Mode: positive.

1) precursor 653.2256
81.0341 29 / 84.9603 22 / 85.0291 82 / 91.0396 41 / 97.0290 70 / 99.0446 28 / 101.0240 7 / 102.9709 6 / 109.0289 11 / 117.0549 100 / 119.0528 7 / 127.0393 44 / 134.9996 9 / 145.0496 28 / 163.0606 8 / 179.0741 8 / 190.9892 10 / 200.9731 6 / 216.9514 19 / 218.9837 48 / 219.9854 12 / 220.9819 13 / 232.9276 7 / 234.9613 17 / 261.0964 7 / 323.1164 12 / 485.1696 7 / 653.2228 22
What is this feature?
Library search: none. No formula scored well. By mass alone: 163.0606 C6H11O5+, 145.0496 C6H9O4+, 127.0393 C6H7O3+, 117.0549 C5H9O3+, 109.0289 C6H5O2+, 101.0240 C4H5O3+, 99.0446 C5H7O2+, 97.0290 C5H5O2+, 91.0396 C3H7O3+, 85.0291 C4H5O2+, 81.0341 C5H5O+. tR 0.5 min.

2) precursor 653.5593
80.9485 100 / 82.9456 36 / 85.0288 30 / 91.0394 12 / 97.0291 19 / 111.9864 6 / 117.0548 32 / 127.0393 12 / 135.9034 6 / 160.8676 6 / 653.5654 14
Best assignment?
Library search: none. No formula scored well. By mass alone: 127.0393 C6H7O3+, 117.0548 C5H9O3+, 97.0291 C5H5O2+, 91.0394 C3H7O3+, 85.0288 C4H5O2+. tR 0.6 min.

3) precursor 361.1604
84.0450 4 <C4H6NO+> / 84.0814 11 <C5H10N+> / 86.0970 21 <C5H12N+> / 102.0554 3 <C4H8NO2+> / 110.0716 2 / 120.0659 3 <C4H10NO3+> / 129.1024 14 <C6H13N2O+> / 130.0501 3 <C5H8NO3+> / 144.0656 3 <C6H10NO3+> / 144.1020 3 <C7H14NO2+> / 147.0765 4 <C5H11N2O3+> / 157.1337 3 <C8H17N2O+> / 159.0765 2 <C6H11N2O3+> / 161.0921 3 <C6H13N2O3+> / 161.1285 3 <C7H17N2O2+> / 173.1285 4 <C8H17N2O2+> / 184.0843 2 <C8H12N2O3+•> / 187.1441 4 <C9H19N2O2+> / 213.0867 3 <C9H13N2O4+> / 244.1056 4 <C10H16N2O5+•> / 268.1052 4 <C12H16N2O5+•> / 269.1131 21 <C12H17N2O5+ (C3H8O3 lost)> / 293.1132 2 <C14H17N2O5+ (CH8O3 lost)> / 296.1004 6 <C13H16N2O6+•> / 328.1265 9 <C14H20N2O7+•> / 329.1345 8 <C14H21N2O7+ (CH4O lost)> / 346.1372 5 <C14H22N2O8+•> / 361.1604 100 <C15H25N2O8+ (precursor)>
Identity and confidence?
C15H25N2O8+; most likely C15H24N2O8 as [M+H]+. No structure assigned. Class: Carboxylic acids and derivatives. Confidence 0.88. tR 0.7 min.

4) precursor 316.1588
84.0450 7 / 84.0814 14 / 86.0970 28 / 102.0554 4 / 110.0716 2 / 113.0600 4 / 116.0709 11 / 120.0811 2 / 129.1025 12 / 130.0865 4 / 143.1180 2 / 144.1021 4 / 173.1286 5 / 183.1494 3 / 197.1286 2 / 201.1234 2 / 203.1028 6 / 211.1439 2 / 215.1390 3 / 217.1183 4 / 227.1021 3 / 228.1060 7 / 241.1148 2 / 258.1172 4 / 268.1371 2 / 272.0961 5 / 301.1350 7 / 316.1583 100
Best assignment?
C14H23N2O6+; most likely C14H22N2O6 as [M+H]+. No structure assigned. The selected precursor is its M+1 isotope peak. Confidence 0.77. tR 0.7 min.

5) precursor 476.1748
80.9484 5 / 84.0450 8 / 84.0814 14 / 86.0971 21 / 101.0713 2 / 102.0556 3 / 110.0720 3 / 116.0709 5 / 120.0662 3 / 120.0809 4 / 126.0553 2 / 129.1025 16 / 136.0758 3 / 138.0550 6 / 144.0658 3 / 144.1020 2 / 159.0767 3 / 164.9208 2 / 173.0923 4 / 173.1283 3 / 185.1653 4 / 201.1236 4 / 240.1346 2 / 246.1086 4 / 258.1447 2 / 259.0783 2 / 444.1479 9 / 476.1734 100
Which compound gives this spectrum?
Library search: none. Candidate ion formulas, none certain: C25H26N5O3S+ 0.10. By mass alone: 173.0923 C7H13N2O3+, 159.0767 C6H11N2O3+, 144.1020 C7H14NO2+, 144.0658 C6H10NO3+, 138.0550 C7H8NO2+, 136.0758 C8H10NO+, 129.1025 C6H13N2O+, 126.0553 C6H8NO2+, 120.0809 C8H10N+, 120.0662 C4H10NO3+, 116.0709 C5H10NO2+, 102.0556 C4H8NO2+, 101.0713 C4H9N2O+, 86.0971 C5H12N+, 84.0814 C5H10N+, 84.0450 C4H6NO+. Often a marker: 136.0758 (tyrosine immonium), 120.0809 (phenylalanine immonium), 86.0971 (leucine or isoleucine immonium); isomers are possible. tR 0.7 min.

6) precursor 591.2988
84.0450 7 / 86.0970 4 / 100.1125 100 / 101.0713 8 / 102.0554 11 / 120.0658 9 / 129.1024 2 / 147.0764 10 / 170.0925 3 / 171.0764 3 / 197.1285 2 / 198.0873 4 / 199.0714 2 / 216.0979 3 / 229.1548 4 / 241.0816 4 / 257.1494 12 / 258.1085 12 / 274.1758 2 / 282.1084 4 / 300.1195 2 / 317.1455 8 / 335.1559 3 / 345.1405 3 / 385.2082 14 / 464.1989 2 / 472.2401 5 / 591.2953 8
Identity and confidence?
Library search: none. Candidate ion formulas, none certain: C24H43N6O11+ 0.52. If right, neutral C24H42N6O11, [M+H]+. If C24H43N6O11+: assigned ions: 472.2401 C20H34N5O8+, 282.1084 C12H16N3O5+, 258.1085 C10H16N3O5+, 257.1494 C12H21N2O4+, 229.1548 C11H21N2O3+, 198.0873 C8H12N3O3+, 147.0764 C5H11N2O3+, 120.0658 C4H10NO3+, 102.0554 C4H8NO2+, 101.0713 C4H9N2O+, 100.1125 C6H14N+, 84.0450 C4H6NO+. tR 2.0 min.

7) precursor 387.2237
84.0450 12 <C4H6NO+> / 84.0814 46 <C5H10N+> / 86.0970 100 <C5H12N+> / 100.0761 11 <C5H10NO+> / 110.0717 7 <C5H8N3+> / 116.0709 19 <C5H10NO2+> / 127.0867 8 <C6H11N2O+> / 129.1024 32 <C6H13N2O+> / 144.0656 8 <C6H10NO3+> / 144.1019 43 <C7H14NO2+> / 155.0815 11 <C7H11N2O2+> / 157.0972 9 <C7H13N2O2+> / 161.0921 10 <C6H13N2O3+> / 161.1284 46 <C7H17N2O2+> / 173.0921 15 <C7H13N2O3+> / 177.0870 7 <C6H13N2O4+> / 183.1492 51 <C10H19N2O+> / 185.0919 7 <C8H13N2O3+> / 187.1078 18 <C8H15N2O3+> / 199.1805 21 <C11H23N2O+> / 201.1233 8 <C9H17N2O3+> / 203.1026 10 <C8H15N2O4+> / 211.1437 19 <C11H19N2O2+> / 217.1183 18 <C9H17N2O4+> / 274.1401 9 <C11H20N3O5+> / 274.2124 11 <C13H28N3O3+> / 288.1550 19 <C12H22N3O5+ (C5H9NO lost)> / 387.2232 12 <C17H31N4O6+ (precursor)>
What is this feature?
C17H31N4O6+; most likely C17H30N4O6 as [M+H]+. No structure assigned. Class: Polypeptides. Confidence 0.87. tR 2.2 min.

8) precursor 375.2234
84.0450 6 <C4H6NO+> / 84.0814 17 <C5H10N+> / 86.0970 100 <C5H12N+> / 87.1002 13 / 104.0710 5 <C4H10NO2+> / 116.0708 6 <C5H10NO2+> / 120.0809 13 <C8H10N+> / 129.1023 23 <C6H13N2O+> / 134.0812 6 <C5H12NO3+> / 136.0757 4 <C8H10NO+> / 143.1179 7 <C7H15N2O+> / 144.1019 5 <C7H14NO2+> / 145.0970 4 <C6H13N2O2+> / 159.1127 6 <C7H15N2O2+> / 171.1127 4 <C8H15N2O2+> / 173.0923 4 <C7H13N2O3+> / 173.1284 12 <C8H17N2O2+> / 175.1076 8 <C7H15N2O3+> / 187.1077 8 <C8H15N2O3+> / 187.1440 4 <C9H19N2O2+> / 196.1444 6 <C10H18N3O+> / 197.1285 5 <C10H17N2O2+> / 199.1805 8 <C11H23N2O+> / 200.1839 12 / 201.1233 7 <C9H17N2O3+> / 203.1391 4 <C9H19N2O3+> / 205.1182 4 / 228.1788 5
Identity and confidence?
C16H31N4O6+; most likely C16H30N4O6 as [M+H]+. No structure assigned. A better scan would help confirm this. Confidence 0.91. tR 2.6 min.

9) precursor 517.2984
84.0450 24 <C4H6NO+> / 84.0814 47 <C5H10N+> / 86.0970 100 <C5H12N+> / 101.0714 18 <C4H9N2O+> / 102.0554 9 <C4H8NO2+> / 110.0716 18 <C5H8N3+> / 116.0709 25 <C5H10NO2+> / 129.0661 10 <C5H9N2O2+> / 129.1024 54 <C6H13N2O+> / 143.1179 20 <C7H15N2O+> / 144.0656 11 <C6H10NO3+> / 144.1021 10 <C7H14NO2+> / 147.0765 14 <C5H11N2O3+> / 159.0765 13 <C6H11N2O3+> / 161.0922 11 <C6H13N2O3+> / 161.1284 9 <C7H17N2O2+> / 171.1127 16 <C8H15N2O2+> / 173.1285 12 <C8H17N2O2+> / 177.0869 13 <C6H13N2O4+> / 185.1649 32 <C10H21N2O+> / 186.0867 10 / 187.1078 13 <C8H15N2O3+> / 197.1284 9 <C10H17N2O2+> / 201.1233 16 <C9H17N2O3+> / 213.1596 16 <C11H21N2O2+> / 215.1391 10 <C10H19N2O3+> / 242.1495 9 <C11H20N3O3+> / 270.1808 14
Annotation?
C22H41N6O8+; most likely C22H40N6O8 as [M+H]+. No structure assigned. A better scan would help confirm this. Confidence 0.81. tR 2.7 min.

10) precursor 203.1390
86.0969 100 <C5H12N+> / 143.1178 61 <C7H15N2O+ (C2H4O2 lost)> / 146.1173 65 <C7H16NO2+ (C2H3NO lost)> / 171.1125 3 / 203.1387 3 <C9H19N2O3+ (precursor)>
Identity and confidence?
[M+H]+ of C9H18N2O3; a weak lead is methyl (2S)-2-[(2-aminoacetyl)amino]-4-methylpentanoate, COC(=O)C(CC(C)C)NC(=O)CN or something close to it. Confidence 0.66. tR 3.0 min.
Structure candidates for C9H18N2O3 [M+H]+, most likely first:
  methyl (2S)-2-[(2-aminoacetyl)amino]-4-methylpentanoate, COC(=O)C(CC(C)C)NC(=O)CN 0.66
  methyl (2S,3S)-2-[(2-aminoacetyl)amino]-3-methylpentanoate, CCC(C)C(NC(=O)CN)C(=O)OC 0.03
  not listed 0.31

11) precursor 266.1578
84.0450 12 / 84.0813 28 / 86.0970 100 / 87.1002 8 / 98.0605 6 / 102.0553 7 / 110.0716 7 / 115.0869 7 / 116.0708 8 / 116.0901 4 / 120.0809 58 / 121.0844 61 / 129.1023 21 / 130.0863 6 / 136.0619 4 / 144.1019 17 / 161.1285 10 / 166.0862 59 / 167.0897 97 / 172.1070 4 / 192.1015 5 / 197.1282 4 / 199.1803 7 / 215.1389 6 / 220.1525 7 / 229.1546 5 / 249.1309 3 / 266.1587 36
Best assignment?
[M+H]+ of C14H20N2O3; probably Phenylalanylvaline, CC(C)C(NC(=O)C(N)Cc1ccccc1)C(=O)O or a near isomer. Class: Carboxylic acids and derivatives. The selected precursor is its M+1 isotope peak. Confidence 0.77. tR 3.0 min.

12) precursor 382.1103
84.0450 34 <C4H6NO+> / 84.0814 9 <C5H10N+> / 86.0970 12 <C5H12N+> / 90.0554 4 <C3H8NO2+> / 92.0170 10 <C2H6NOS+> / 110.0716 72 <C5H8N3+> / 112.0396 33 <C5H6NO2+> / 116.0709 4 <C5H10NO2+> / 120.0810 11 <C8H10N+> / 122.0095 61 / 129.1024 7 <C6H13N2O+> / 138.0662 6 <C6H8N3O+> / 144.0655 100 <C6H10NO3+> / 145.0607 6 <C5H9N2O3+> / 146.1175 5 <C7H16NO2+> / 164.1182 21 <C9H14N3+> / 166.0612 4 <C7H8N3O2+> / 169.0970 5 <C8H13N2O2+> / 173.1284 5 <C8H17N2O2+> / 191.0484 82 <C6H11N2O3S+> / 192.1128 4 <C10H14N3O+> / 209.1397 59 / 222.0253 32 <C7H12NO3S2+> / 237.1345 44 <C10H21O6+> / 239.0518 42 <C7H15N2O3S2+> / 251.1503 6 <C11H23O6+> / 257.0588 4 <C10H13N2O4S+> / 293.0623 22 <C10H17N2O4S2+ (C3H7NO2 lost)>
Which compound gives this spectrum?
Best ion formula, uncertain: C13H24N3O6S2+. Confidence 0.59. tR 3.1 min.

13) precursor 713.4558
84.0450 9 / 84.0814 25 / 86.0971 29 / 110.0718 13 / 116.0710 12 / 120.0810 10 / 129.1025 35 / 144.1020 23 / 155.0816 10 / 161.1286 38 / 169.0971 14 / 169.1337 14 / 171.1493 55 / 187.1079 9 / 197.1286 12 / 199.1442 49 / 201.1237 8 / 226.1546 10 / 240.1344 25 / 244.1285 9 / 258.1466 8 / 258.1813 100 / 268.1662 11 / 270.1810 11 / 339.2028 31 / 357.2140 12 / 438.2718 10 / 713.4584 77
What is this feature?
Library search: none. No formula scored well. By mass alone: 171.1493 C9H19N2O+, 169.1337 C9H17N2O+, 169.0971 C8H13N2O2+, 161.1286 C7H17N2O2+, 155.0816 C7H11N2O2+, 144.1020 C7H14NO2+, 129.1025 C6H13N2O+, 120.0810 C8H10N+, 116.0710 C5H10NO2+, 110.0718 C5H8N3+, 86.0971 C5H12N+, 84.0814 C5H10N+, 84.0450 C4H6NO+. Often a marker: 86.0971 (leucine or isoleucine immonium), 84.0814 (lysine or pipecolate immonium); isomers are possible. tR 3.1 min.

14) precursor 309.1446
83.0610 4 <C4H7N2+> / 84.0450 48 <C4H6NO+> / 84.0814 28 <C5H10N+> / 86.0970 58 <C5H12N+> / 87.1003 5 / 98.0605 80 <C5H8NO+> / 102.0554 12 <C4H8NO2+> / 110.0716 4 / 116.0709 32 <C5H10NO2+> / 120.0810 94 <C8H10N+> / 121.0844 5 / 129.1024 26 <C6H13N2O+> / 143.1179 4 <C7H15N2O+> / 144.0655 19 <C6H10NO3+> / 144.1019 6 <C7H14NO2+> / 161.1284 5 <C7H17N2O2+> / 162.0761 19 <C6H12NO4+> / 166.0863 45 <C9H12NO2+> / 173.1282 3 / 186.0913 6 <C12H12NO+> / 215.1390 3 / 231.1128 38 <C13H15N2O2+ (C2H6O3 lost)> / 232.1164 4 / 245.1286 39 <C14H17N2O2+ (CH2O2 + H2O lost)> / 259.1075 3 / 277.1183 24 <C14H17N2O4+ (CH4O lost)> / 291.1331 100 / 309.1434 6 <C15H21N2O5+ (precursor)>
Identity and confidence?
C15H21N2O5+; most likely C15H20N2O5 as [M+H]+. No structure assigned. Confidence 0.99. tR 3.2 min.

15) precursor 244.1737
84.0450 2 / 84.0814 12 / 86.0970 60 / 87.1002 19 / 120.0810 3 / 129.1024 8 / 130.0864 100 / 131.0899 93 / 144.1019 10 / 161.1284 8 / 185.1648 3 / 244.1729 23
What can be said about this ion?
C12H23N2O3+; most likely C12H22N2O3 as [M+H]+. No structure assigned. Class: Carboxylic acids and derivatives. The selected precursor is its M+1 isotope peak. Confidence 0.87. tR 3.4 min.

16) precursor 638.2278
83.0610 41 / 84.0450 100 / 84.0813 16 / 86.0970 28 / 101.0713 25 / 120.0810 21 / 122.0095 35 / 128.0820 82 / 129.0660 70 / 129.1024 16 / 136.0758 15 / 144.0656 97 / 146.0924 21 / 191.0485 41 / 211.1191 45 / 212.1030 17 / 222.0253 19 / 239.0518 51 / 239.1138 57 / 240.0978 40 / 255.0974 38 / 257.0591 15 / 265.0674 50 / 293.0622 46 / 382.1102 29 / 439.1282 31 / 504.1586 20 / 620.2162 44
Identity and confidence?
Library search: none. Candidate ion formulas, none certain: C32H29FN9O5+ 0.46; C28H34F2N5O10+ 0.46; C31H36N5O8S+ 0.09. By mass alone: 146.0924 C5H12N3O2+, 144.0656 C6H10NO3+, 136.0758 C8H10NO+, 129.1024 C6H13N2O+, 129.0660 C5H9N2O2+, 128.0820 C5H10N3O+, 120.0810 C8H10N+, 101.0713 C4H9N2O+, 86.0970 C5H12N+, 84.0813 C5H10N+, 84.0450 C4H6NO+, 83.0610 C4H7N2+. Often a marker: 120.0810 (phenylalanine immonium), 86.0970 (leucine or isoleucine immonium), 84.0813 (lysine or pipecolate immonium); isomers are possible. tR 3.4 min.

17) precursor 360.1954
84.0449 20 <C4H6NO+> / 84.0813 6 <C5H10N+> / 86.0970 100 <C5H12N+> / 87.1002 6 / 104.0532 9 <C4H10NS+> / 116.0708 34 <C5H10NO2+> / 120.0810 6 <C8H10N+> / 130.0863 43 <C6H12NO2+> / 134.0812 9 <C5H12NO3+> / 144.0655 43 <C6H10NO3+> / 155.1178 14 <C8H15N2O+> / 156.1019 8 <C8H14NO2+> / 157.1335 38 <C8H17N2O+> / 158.0811 9 <C7H12NO3+> / 159.0651 7 <C7H11O4+> / 164.0739 21 <C6H14NO2S+> / 169.1335 30 <C9H17N2O+> / 176.0917 80 <C7H14NO4+> / 185.1285 6 <C9H17N2O2+> / 197.1284 17 <C10H17N2O2+> / 199.1805 18 <C11H23N2O+> / 200.1393 6 <C9H18N3O2+> / 201.1234 29 <C9H17N2O3+> / 201.1423 7 <C10H21N2S+> / 203.1211 8 <C9H19N2OS+> / 229.1552 10 <C11H21N2O3+> / 261.1266 59 <C11H21N2O3S+ (C5H9NO lost)> / 360.1924 7 <C16H30N3O4S+ (precursor)>
Best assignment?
Best ion formula, uncertain: C16H30N3O4S+. The call may need more than this one scan. Confidence 0.72. tR 3.8 min.

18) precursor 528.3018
84.0449 13 <C4H6NO+> / 84.0813 3 / 86.0969 22 <C5H12N+> / 98.0604 2 / 104.0709 3 / 116.0708 47 <C5H10NO2+> / 129.1023 6 <C6H13N2O+> / 157.1335 8 <C8H17N2O+> / 169.0971 2 / 183.1492 4 <C10H19N2O+> / 185.1284 7 <C9H17N2O2+> / 195.1128 10 <C10H15N2O2+> / 201.1232 100 <C9H17N2O3+> / 211.1439 3 / 223.1076 3 / 326.1708 12 <C15H24N3O5+> / 328.1867 3
Which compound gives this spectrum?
Best ion formula, uncertain: C24H42N5O8+. This ion alone may not settle the call. Confidence 0.69. tR 4.0 min.

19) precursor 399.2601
84.0450 7 <C4H6NO+> / 84.0814 9 <C5H10N+> / 86.0970 100 <C5H12N+> / 102.0554 4 / 110.0717 7 <C5H8N3+> / 116.0709 30 <C5H10NO2+> / 120.0810 11 <C8H10N+> / 127.0868 18 <C6H11N2O+> / 129.1024 11 <C6H13N2O+> / 130.0864 64 <C6H12NO2+> / 136.0758 5 <C8H10NO+> / 143.1179 23 <C7H15N2O+> / 146.1176 10 <C7H16NO2+> / 155.0815 23 <C7H11N2O2+> / 169.1335 20 <C9H17N2O+> / 171.1127 17 <C8H15N2O2+> / 183.1493 7 <C10H19N2O+> / 197.1285 11 <C10H17N2O2+> / 201.1234 4 / 203.1390 6 <C9H19N2O3+> / 229.1547 18 <C11H21N2O3+> / 243.1703 58 <C12H23N2O3+> / 254.1492 4 / 268.1655 4 / 284.1966 5 <C14H26N3O3+> / 286.1761 4 <C13H24N3O4+> / 300.1918 26 <C14H26N3O4+ (C5H9NO lost)> / 399.2600 10 <C19H35N4O5+ (precursor)>
Best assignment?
C19H35N4O5+; most likely C19H34N4O5 as [M+H]+. No structure assigned. Confidence 0.79. tR 4.4 min.

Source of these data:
Source given for the study: environmental samples
Mass spectrometer: Q Exactive
Study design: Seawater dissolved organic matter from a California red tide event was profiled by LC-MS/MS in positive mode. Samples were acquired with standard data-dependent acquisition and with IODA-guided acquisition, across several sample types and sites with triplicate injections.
Method: DDA acquisition, positive mode
Material: seawater dissolved organic matter
Study: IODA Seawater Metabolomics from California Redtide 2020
